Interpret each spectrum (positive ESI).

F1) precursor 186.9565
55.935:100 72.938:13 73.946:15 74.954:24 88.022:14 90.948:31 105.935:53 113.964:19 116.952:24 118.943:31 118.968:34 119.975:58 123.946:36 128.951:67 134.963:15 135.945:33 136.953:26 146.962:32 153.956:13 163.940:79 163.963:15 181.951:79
Reads as inorganic or metal-containing ion. (p = 0.80). tR 2.5 min.

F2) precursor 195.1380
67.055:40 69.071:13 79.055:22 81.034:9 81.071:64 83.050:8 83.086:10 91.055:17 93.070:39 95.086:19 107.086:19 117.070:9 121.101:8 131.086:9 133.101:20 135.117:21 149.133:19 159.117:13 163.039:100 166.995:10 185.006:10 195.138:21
Ion formula C12H19O2+; adduct and structure open. (p = 1.00). tR 2.8 min.
Peak formulas, by exact mass: m/z 67.055 C5H7+ | m/z 69.071 C5H9+ | m/z 79.055 C6H7+ | m/z 81.034 C5H5O+ | m/z 81.071 C6H9+ | m/z 83.050 C5H7O+ | m/z 83.086 C6H11+ | m/z 91.055 C7H7+ | m/z 93.070 C7H9+ | m/z 95.086 C7H11+ | m/z 107.086 C8H11+ (C4H8O2 lost) | m/z 117.070 C9H9+ (C3H10O2 lost) | m/z 121.101 C9H13+ (C3H6O2 lost) | m/z 131.086 C10H11+ (C2H8O2 lost) | m/z 133.101 C10H13+ (C2H6O2 lost) | m/z 135.117 C10H15+ (C2H4O2 lost) | m/z 149.133 C11H17+ (CH2O2 lost) | m/z 159.117 C12H15+ (2 H2O lost) | m/z 195.138 C12H19O2+ precursor

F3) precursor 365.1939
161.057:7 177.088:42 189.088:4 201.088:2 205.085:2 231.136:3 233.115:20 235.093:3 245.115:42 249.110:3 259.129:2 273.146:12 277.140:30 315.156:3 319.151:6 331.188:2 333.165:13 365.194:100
C18H30NaO6+; most likely C18H30O6 as [M+Na]+. No structure assigned. A better scan would help confirm this. (p = 0.79). tR 2.6 min.
Peak formulas, by exact mass: m/z 161.057 C8H10NaO2+ | m/z 177.088 C9H14NaO2+ | m/z 189.088 C10H14NaO2+ | m/z 201.088 C11H14NaO2+ | m/z 205.085 C10H14NaO3+ | m/z 231.136 C13H20NaO2+ | m/z 233.115 C12H18NaO3+ | m/z 235.093 C11H16NaO4+ | m/z 245.115 C13H18NaO3+ | m/z 249.110 C12H18NaO4+ | m/z 273.146 C15H22NaO3+ (C3H8O3 lost) | m/z 277.140 C14H22NaO4+ (C4H8O2 lost) | m/z 319.151 C16H24NaO5+ (C2H6O lost) | m/z 365.194 C18H30NaO6+ precursor

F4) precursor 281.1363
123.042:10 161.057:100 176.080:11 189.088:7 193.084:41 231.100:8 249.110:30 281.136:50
Neutral losses: CH4O to 249.110. Ranked ion formulas (unconfirmed): C13H22NaO5+, score 0.10. tR 2.4 min.

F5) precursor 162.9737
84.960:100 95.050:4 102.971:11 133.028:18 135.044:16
Reads as calcium adduct ion (CaC3H7O3S+). (p = 0.60). tR 2.6 min.

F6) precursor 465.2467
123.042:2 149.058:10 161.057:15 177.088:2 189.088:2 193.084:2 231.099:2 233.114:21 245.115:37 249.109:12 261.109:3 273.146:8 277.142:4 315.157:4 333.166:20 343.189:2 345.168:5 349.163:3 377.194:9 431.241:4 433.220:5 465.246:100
Neutral losses: CH4O to 433.220. tR 2.9 min.

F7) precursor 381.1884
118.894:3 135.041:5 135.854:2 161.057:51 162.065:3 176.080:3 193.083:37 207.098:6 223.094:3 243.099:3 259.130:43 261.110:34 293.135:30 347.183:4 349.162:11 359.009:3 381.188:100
C18H30NaO7+; most likely C18H30O7 as [M+Na]+. No structure assigned. A better scan would help confirm this. (p = 0.78). tR 2.8 min.
Peak formulas, by exact mass: m/z 135.041 C6H8NaO2+ | m/z 161.057 C8H10NaO2+ | m/z 193.083 C9H14NaO3+ | m/z 207.098 C10H16NaO3+ | m/z 223.094 C10H16NaO4+ | m/z 259.130 C14H20NaO3+ | m/z 261.110 C13H18NaO4+ | m/z 293.135 C14H22NaO5+ (C4H8O2 lost) | m/z 349.162 C17H26NaO6+ (CH4O lost) | m/z 381.188 C18H30NaO7+ precursor

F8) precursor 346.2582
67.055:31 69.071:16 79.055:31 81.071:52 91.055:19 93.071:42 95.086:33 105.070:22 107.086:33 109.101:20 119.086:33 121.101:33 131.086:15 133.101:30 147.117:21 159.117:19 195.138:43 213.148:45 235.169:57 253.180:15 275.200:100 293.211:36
A weak lead: FA 18:2;O3, C18H32O5, [M+NH4]+. (p = 0.53). tR 2.6 min.
Peak formulas, by exact mass: m/z 67.055 C5H7+ | m/z 69.071 C5H9+ | m/z 79.055 C6H7+ | m/z 81.071 C6H9+ | m/z 91.055 C7H7+ | m/z 93.071 C7H9+ | m/z 95.086 C7H11+ | m/z 105.070 C8H9+ | m/z 107.086 C8H11+ | m/z 109.101 C8H13+ | m/z 119.086 C9H11+ | m/z 121.101 C9H13+ | m/z 131.086 C10H11+ | m/z 133.101 C10H13+ | m/z 147.117 C11H15+ | m/z 159.117 C12H15+ | m/z 213.148 C12H21O3+ | m/z 235.169 C15H23O2+ | m/z 253.180 C15H25O3+ (C3H11NO2 lost) | m/z 275.200 C18H27O2+ (H9NO3 lost) | m/z 293.211 C18H29O3+ (2 H2O + NH3 lost)

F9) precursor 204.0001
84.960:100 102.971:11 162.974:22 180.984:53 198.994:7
Reads as inorganic or metal-containing ion. (p = 0.80). tR 2.7 min.

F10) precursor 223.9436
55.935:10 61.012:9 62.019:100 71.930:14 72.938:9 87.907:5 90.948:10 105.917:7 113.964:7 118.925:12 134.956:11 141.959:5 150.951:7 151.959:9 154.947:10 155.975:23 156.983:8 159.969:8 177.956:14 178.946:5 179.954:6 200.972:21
Reads as inorganic or metal-containing ion. (p = 0.80). tR 2.7 min.

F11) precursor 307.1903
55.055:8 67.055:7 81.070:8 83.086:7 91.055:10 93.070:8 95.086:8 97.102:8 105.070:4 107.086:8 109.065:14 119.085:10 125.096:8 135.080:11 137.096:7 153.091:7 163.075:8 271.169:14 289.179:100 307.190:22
A weak lead: FA 18:5;O2, C18H26O4, [M+H]+. (p = 0.55). tR 2.7 min.
Peak formulas, by exact mass: m/z 55.055 C4H7+ | m/z 67.055 C5H7+ | m/z 81.070 C6H9+ | m/z 83.086 C6H11+ | m/z 91.055 C7H7+ | m/z 93.070 C7H9+ | m/z 95.086 C7H11+ | m/z 97.102 C7H13+ | m/z 105.070 C8H9+ | m/z 107.086 C8H11+ | m/z 109.065 C7H9O+ | m/z 119.085 C9H11+ | m/z 125.096 C8H13O+ | m/z 135.080 C9H11O+ | m/z 137.096 C9H13O+ | m/z 153.091 C9H13O2+ | m/z 163.075 C10H11O2+ | m/z 271.169 C18H23O2+ (2 H2O lost) | m/z 289.179 C18H25O3+ (H2O lost) | m/z 307.190 C18H27O4+ precursor

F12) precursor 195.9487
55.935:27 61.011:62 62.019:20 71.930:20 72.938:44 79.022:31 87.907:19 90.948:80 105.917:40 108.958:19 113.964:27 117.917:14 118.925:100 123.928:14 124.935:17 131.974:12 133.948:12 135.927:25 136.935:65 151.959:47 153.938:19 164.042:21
Reads as inorganic or metal-containing ion. (p = 0.80). tR 2.7 min.

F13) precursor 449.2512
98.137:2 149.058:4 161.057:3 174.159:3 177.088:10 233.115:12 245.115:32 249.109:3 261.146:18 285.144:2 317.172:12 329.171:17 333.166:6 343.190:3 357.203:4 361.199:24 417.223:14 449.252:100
C23H38NaO7+; most likely C23H38O7 as [M+Na]+. No structure assigned. (p = 0.70). tR 2.8 min.
Peak formulas, by exact mass: m/z 149.058 C7H10NaO2+ | m/z 161.057 C8H10NaO2+ | m/z 177.088 C9H14NaO2+ | m/z 233.115 C12H18NaO3+ | m/z 245.115 C13H18NaO3+ | m/z 261.146 C14H22NaO3+ | m/z 317.172 C17H26NaO4+ | m/z 329.171 C18H26NaO4+ | m/z 333.166 C17H26NaO5+ | m/z 357.203 C20H30NaO4+ (C3H8O3 lost) | m/z 361.199 C19H30NaO5+ (C4H8O2 lost) | m/z 417.223 C22H34NaO6+ (CH4O lost) | m/z 449.252 C23H38NaO7+ precursor

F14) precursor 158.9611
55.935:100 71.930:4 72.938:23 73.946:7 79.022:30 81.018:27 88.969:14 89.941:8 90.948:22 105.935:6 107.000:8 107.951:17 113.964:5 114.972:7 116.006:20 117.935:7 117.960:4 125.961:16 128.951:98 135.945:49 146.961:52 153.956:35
Reads as inorganic or metal-containing ion. (p = 0.80). tR 2.6 min.

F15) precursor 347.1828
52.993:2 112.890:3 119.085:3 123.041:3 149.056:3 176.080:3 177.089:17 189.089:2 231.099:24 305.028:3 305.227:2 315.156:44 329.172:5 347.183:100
C18H28NaO5+; most likely C18H28O5 as [M+Na]+. No structure assigned. (p = 0.89). tR 2.5 min.
Peak formulas, by exact mass: m/z 123.041 C5H8NaO2+ | m/z 177.089 C9H14NaO2+ | m/z 189.089 C10H14NaO2+ | m/z 231.099 C12H16NaO3+ | m/z 315.156 C17H24NaO4+ (CH4O lost) | m/z 329.172 C18H26NaO4+ (H2O lost) | m/z 347.183 C18H28NaO5+ precursor

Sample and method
Species: Alocasia macrorrhizos
Instrument: Q Exactive
Extract: ethyl acetate (100%)
Material: leaves
Method: Q Exactive, reverse phase C18, ESI positive
Project: sdiv ecometabolomics toydataset
MassIVE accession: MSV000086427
